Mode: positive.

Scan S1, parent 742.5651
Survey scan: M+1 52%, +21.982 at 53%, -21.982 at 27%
67.0505:168 95.0842:171[C7H11+] 134.9619:153 184.0715:908[C5H15NO4P+] 184.1001:168 314.2736:164 373.1943:211 377.2229:139 465.3963:124[C29H53O4+] 543.4848:190 599.4873:106 602.5161:204 603.5303:310 742.5649:999[C42H81NO7P+ (precursor)]
-> Probably PC O-34:3, C42H80NO7P, as [M+H]+. This scan alone may not settle the call. Confidence 0.70. tR 1011 s. Energy setting: 20.

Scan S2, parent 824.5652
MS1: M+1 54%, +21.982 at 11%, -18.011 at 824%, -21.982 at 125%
137.1283:77 146.9808:299[C2H5NaO4P+] 184.0710:999 309.2733:88[C18H38NaO2+] 641.5011:513 642.5049:183 653.5981:128 780.5428:129 808.5724:146 809.5779:116 809.6290:100 810.5978:112 822.5349:214 824.5665:580[C44H84NNaO9P+ (precursor)]
-> Ion formula probably C44H84NNaO9P+. Likely class: Glycerophospholipids. Another ion of the same compound would help confirm this. Confidence 0.81. tR 1011 s. Energy setting: 20.

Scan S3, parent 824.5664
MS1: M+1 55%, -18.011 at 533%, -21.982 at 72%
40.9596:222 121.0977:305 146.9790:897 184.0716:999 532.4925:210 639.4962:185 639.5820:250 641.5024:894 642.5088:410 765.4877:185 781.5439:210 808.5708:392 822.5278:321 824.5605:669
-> Precursor loses C3H9N to 765.4877. tR 1012 s. Energy setting: 20.

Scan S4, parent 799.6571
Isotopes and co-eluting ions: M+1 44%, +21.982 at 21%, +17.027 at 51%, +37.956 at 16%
44.0502:35 136.0540:34 146.9804:100 184.0713:999[C5H15NO4P+] 185.0733:93 598.5064:35 626.5167:46 652.5897:50 780.5416:58 782.5613:40 784.5753:138 787.5965:46 797.5137:90 799.6563:128[C46H92N2O6P+ (precursor)]
-> Probably SM 41:2;O2, C46H91N2O6P, as [M+H]+. Confidence 0.71. tR 1012 s. Energy setting: 20.

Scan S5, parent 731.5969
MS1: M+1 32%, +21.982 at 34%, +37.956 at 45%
60.0806:38 104.1039:42 124.9989:37 166.0675:36 184.0712:999[C5H15NO4P+] 184.1112:22 185.0735:68 211.2037:41[C14H27O+] 355.2824:37 425.3545:38 484.7939:24 713.5758:25 729.5793:30 731.5978:201[C41H84N2O6P+ (precursor)]
-> The ion is C41H84N2O6P+. Likely class: Sphingolipids. This scan alone may not settle the call. Confidence 0.97. tR 1012 s. Energy setting: 20.

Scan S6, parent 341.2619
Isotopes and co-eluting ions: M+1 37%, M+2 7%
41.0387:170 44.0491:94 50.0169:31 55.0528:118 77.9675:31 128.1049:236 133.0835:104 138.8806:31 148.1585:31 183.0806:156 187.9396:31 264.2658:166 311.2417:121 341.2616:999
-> By mass alone: 55.0528 C4H7+, 44.0491 C2H6N+, 41.0387 C3H5+. Tentative formulas, best first: C19H37N2OS+, score 0.19. tR 1012 s. Energy setting: 20.

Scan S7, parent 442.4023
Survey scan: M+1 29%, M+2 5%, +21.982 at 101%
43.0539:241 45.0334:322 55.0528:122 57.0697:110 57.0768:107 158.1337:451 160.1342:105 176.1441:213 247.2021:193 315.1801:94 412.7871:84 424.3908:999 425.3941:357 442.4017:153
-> Precursor loses H2O to 424.3908. By mass alone: 160.1342 C8H18NO2+, 57.0697 C4H9+, 55.0528 C4H7+, 45.0334 C2H5O+, 43.0539 C3H7+. tR 1012 s. Energy setting: 20.

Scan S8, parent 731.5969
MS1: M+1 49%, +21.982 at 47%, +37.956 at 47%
124.9977:76 133.1003:33 184.0713:999[C5H15NO4P+] 184.0987:29 185.0712:58 185.0974:20 185.9366:20 217.1013:30 270.9712:30 365.2282:32 729.5768:65 731.5983:202[C41H84N2O6P+ (precursor)]
-> The ion is C41H84N2O6P+. Likely class: Sphingolipids. This scan alone may not settle the call. Confidence 0.96. tR 1013 s. Energy setting: 20.

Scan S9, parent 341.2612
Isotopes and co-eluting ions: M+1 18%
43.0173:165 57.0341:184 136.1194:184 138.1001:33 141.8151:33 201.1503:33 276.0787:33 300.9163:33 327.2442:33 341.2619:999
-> By mass alone: 57.0341 C3H5O+, 43.0173 C2H3O+. tR 1013 s. Energy setting: 20.

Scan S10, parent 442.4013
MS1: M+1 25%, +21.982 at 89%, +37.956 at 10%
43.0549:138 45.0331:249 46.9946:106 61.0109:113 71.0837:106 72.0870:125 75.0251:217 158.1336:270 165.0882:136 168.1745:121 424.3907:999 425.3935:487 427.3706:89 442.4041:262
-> Precursor loses H2O to 424.3907. By mass alone: 168.1745 C11H22N+, 71.0837 C5H11+, 45.0331 C2H5O+, 43.0549 C3H7+. tR 1013 s. Energy setting: 20.

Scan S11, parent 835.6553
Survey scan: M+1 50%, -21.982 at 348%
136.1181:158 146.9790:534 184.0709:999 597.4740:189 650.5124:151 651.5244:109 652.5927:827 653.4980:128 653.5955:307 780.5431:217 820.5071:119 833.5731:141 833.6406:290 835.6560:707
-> Ion formula probably C47H93N2NaO6P+. This scan alone may not settle the call. Confidence 0.70. tR 1013 s. Energy setting: 20.

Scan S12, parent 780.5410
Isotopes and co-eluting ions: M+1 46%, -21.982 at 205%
123.1144:71 146.9796:526[C2H5NaO4P+] 184.0712:400 239.2342:46[C16H31O+] 575.4948:204 576.5005:101 577.5089:70 597.4762:242 598.4802:137 599.4897:52 721.4702:161[C39H71NaO8P+ loss of C3H9N] 722.4740:122[C38H70NNaO8P+ loss of C4H10] 723.4761:52 780.5421:999[C42H80NNaO8P+ (precursor)]
-> Tentatively the lipid PC 34:2 (C42H80NO8P, [M+Na]+). Confidence 0.66. tR 1013 s. Energy setting: 20.

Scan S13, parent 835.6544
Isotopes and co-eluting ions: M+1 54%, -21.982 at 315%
146.9785:251 184.0705:742 185.0726:156 289.2021:118 612.5958:226 650.5115:149 650.5800:114 651.5206:172 652.5919:721 653.5944:500 654.6036:151 776.5856:147[C44H84NNaO6P+ loss of C3H9N] 833.5718:340 835.6559:999[C47H93N2NaO6P+ (precursor)]
-> Ion formula probably C47H93N2NaO6P+. This scan alone may not settle the call. Confidence 0.71. tR 1014 s. Energy setting: 20.

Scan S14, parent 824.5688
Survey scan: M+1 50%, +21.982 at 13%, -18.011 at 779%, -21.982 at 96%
146.9809:144[C2H5NaO4P+] 184.0708:999 570.5090:70 625.4958:81 641.5063:232 642.5079:229 764.4641:90 764.5717:75 780.5416:118 806.5575:89[C44H82NNaO8P+ loss of H2O] 808.5721:259 809.5771:121 822.5240:148 824.5666:322[C44H84NNaO9P+ (precursor)]
-> Ion formula probably C44H84NNaO9P+. Likely class: Glycerophospholipids. Another ion of the same compound would help confirm this. Confidence 0.84. tR 1014 s. Energy setting: 20.

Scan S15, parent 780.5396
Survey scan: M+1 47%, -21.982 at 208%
124.9984:39 146.9791:782 184.0708:671 263.2335:81 465.2339:72[C23H39NaO6P+] 575.4960:208 576.4977:59 597.4783:289 598.4786:100 599.4860:60 721.4729:60[C39H71NaO8P+ loss of C3H9N] 723.4840:42[C39H73NaO8P+ loss of C3H7N] 778.5260:45 780.5391:999[C42H80NNaO8P+ (precursor)]
-> The ion is C42H80NNaO8P+. Likely class: Glycerophospholipids. Confidence 0.98. tR 1014 s. Energy setting: 20.

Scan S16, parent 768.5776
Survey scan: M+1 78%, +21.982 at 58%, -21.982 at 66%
124.9969:58 146.9798:65 184.0706:999[C5H15NO4P+] 185.0754:47 575.4827:45 575.5018:49[C37H67O4+] 597.4726:74 721.4719:53 732.5817:45 758.5589:191 759.5598:75 760.5724:53 766.5649:113 768.5826:123[C44H83NO7P+ (precursor)]
-> Ion formula probably C44H83NO7P+. Likely class: Glycerophospholipids. This scan alone may not settle the call. Confidence 0.82. tR 1014 s. Energy setting: 20.

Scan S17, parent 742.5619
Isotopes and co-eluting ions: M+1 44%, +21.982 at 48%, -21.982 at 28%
79.0539:121[C6H7+] 124.9975:146[C2H6O4P+] 146.9807:103 152.1492:94 184.0701:999 185.0764:105 373.1932:100 483.3233:130[C27H48O5P+] 496.3369:94[C24H51NO7P+] 549.4870:96[C35H65O4+] 599.5034:128[C39H67O4+] 603.5236:87 711.5273:96[C41H76O7P+ loss of CH5N] 742.5674:292[C42H81NO7P+ (precursor)]
-> Ion formula probably C42H81NO7P+. Likely class: Glycerophospholipids. This scan alone may not settle the call. Confidence 0.80. tR 1014 s. Energy setting: 20.

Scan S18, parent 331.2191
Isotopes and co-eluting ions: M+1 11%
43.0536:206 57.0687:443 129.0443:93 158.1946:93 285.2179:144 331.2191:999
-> Tentative formulas, best first: C16H31N2O5+, score 0.57; C19H32NaO3+, score 0.08. The first would be C16H30N2O5 as [M+H]+. Under C16H31N2O5+: assigned ions: 285.2179 C15H29N2O3+, 129.0443 C8H5N2+, 57.0687 C4H9+, 43.0536 C3H7+. tR 1014 s. Energy setting: 20.

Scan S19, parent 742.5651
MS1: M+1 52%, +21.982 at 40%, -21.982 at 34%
44.0484:155[C2H6N+] 146.9784:114 184.0720:999[C5H15NO4P+] 185.0676:94 191.0618:106 277.9861:84 370.2989:116 537.5120:76 586.5891:100[C40H76NO+] 683.4532:90 703.5695:96 715.7483:129 725.5451:106[C42H78O7P+ loss of NH3] 742.5636:535[C42H81NO7P+ (precursor)]
-> Tentatively the lipid PC O-34:3 (C42H80NO7P, [M+H]+). Confidence 0.58. tR 1015 s. Energy setting: 20.

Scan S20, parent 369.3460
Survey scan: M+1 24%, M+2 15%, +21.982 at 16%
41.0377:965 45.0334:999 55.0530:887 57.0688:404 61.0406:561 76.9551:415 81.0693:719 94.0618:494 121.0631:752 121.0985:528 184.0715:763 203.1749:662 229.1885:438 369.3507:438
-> Tentative formulas, best first: C22H45N2O2+, score 0.55. The first would be C22H44N2O2 as [M+H]+. Under C22H45N2O2+: fragments: 229.1885 C12H25N2O2+, 203.1749 C10H23N2O2+, 121.0631 C8H9O+, 81.0693 C6H9+, 57.0688 C4H9+, 55.0530 C4H7+, 45.0334 C2H5O+, 41.0377 C3H5+. tR 1015 s. Energy setting: 20.

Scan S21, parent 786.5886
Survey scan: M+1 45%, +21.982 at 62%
124.9979:45[C2H6O4P+] 184.0708:999[C5H15NO4P+] 185.0735:63 784.5740:210 786.5877:168[C44H85NO8P+ (precursor)]
-> The ion is C44H85NO8P+. Likely class: Glycerophospholipids. This scan alone may not settle the call. Confidence 0.94. tR 1015 s. Energy setting: 20.

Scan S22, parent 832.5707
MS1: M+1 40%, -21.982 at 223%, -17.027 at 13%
56.0485:140[C3H6N+] 146.9800:911[C2H5NaO4P+] 146.9916:158 184.0717:999 370.3558:164 629.5401:285 649.5070:538 650.5046:191 650.5765:158 651.5259:155 652.5831:465 771.4720:231 830.5523:337 832.5688:844[C46H84NNaO8P+ (precursor)]
-> Ion formula probably C46H84NNaO8P+. Another ion of the same compound would help confirm this. Confidence 0.76. tR 1015 s. Energy setting: 20.

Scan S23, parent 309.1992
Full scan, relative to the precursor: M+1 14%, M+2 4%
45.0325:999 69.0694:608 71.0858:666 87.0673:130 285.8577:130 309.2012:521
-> Tentative formulas, best first: C13H29N2O6+, score 0.57. The first would be C13H28N2O6 as [M+H]+. Under C13H29N2O6+: peaks explained: 71.0858 C5H11+, 69.0694 C5H9+, 45.0325 C2H5O+. tR 1016 s. Energy setting: 20.

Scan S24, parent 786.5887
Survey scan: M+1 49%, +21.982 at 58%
124.9974:33 184.0707:999[C5H15NO4P+] 185.0744:74 784.5739:176 786.5890:183[C44H85NO8P+ (precursor)]
-> Ion formula probably C44H85NO8P+. Likely class: Glycerophospholipids. This scan alone may not settle the call. Confidence 0.88. tR 1016 s. Energy setting: 20.

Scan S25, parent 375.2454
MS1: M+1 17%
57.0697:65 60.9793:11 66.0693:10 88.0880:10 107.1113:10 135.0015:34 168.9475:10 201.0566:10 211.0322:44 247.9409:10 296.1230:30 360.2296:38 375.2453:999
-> By mass alone: 88.0880 C3H10N3+, 57.0697 C4H9+. tR 1016 s. Energy setting: 20.

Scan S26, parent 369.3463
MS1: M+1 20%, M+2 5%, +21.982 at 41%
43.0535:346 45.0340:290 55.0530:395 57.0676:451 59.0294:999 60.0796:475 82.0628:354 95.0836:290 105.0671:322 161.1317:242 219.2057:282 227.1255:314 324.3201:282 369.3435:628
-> By mass alone: 60.0796 C3H10N+, 55.0530 C4H7+, 45.0340 C2H5O+, 43.0535 C3H7+. tR 1016 s. Energy setting: 20.

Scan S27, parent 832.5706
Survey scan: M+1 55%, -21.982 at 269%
57.0698:206[C4H9+] 123.1135:185 146.9802:409[C2H5NaO4P+] 184.0712:625 186.0757:213[C8H12NO4+] 647.4949:189 649.5085:519 650.5096:330 652.5906:443 762.5666:182 775.5262:203[C43H77NaO8P+ loss of C3H7N] 776.5952:292 830.5566:330 832.5732:999[C46H84NNaO8P+ (precursor)]
-> Ion formula probably C46H84NNaO8P+. Another ion of the same compound would help confirm this. Confidence 0.76. tR 1016 s. Energy setting: 20.

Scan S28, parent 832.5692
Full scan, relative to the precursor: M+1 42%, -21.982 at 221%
55.0170:228 146.9796:834[C2H5NaO4P+] 184.0712:999 221.2260:203[C16H29+] 627.5328:184 647.4954:346 649.5065:498 650.5116:225 651.5262:209 652.5924:571 773.5060:342[C43H75NaO8P+ loss of C3H9N] 776.5814:355[C44H84NNaO6P+ loss of C2O2] 830.5566:368 832.5746:853[C46H84NNaO8P+ (precursor)]
-> Ion formula probably C46H84NNaO8P+. Another ion of the same compound would help confirm this. Confidence 0.81. tR 1017 s. Energy setting: 20.

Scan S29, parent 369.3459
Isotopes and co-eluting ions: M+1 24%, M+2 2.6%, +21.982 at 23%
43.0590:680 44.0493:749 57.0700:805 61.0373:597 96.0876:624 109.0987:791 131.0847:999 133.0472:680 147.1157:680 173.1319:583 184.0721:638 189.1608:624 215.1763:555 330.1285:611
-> By mass alone: 57.0700 C4H9+, 44.0493 C2H6N+. Tentative formulas, best first: C22H45N2O2+, score 0.38. tR 1017 s. Energy setting: 20.

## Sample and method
Sample origin: Homo sapiens
Instrument: Bruker TIMS tof MS
Study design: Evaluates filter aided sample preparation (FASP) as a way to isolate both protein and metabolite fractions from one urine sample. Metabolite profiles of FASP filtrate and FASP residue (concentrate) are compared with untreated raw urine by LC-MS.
Material: urine
Extract: FASP filtrate
Sample: sample source: Urine; chromatography: Reversed phase; Bruker Intensity Solo 1.8 C18-2 (2.1 × 100 mm 1.8 μm 90 Å); factor: Metabolite peak Area
Data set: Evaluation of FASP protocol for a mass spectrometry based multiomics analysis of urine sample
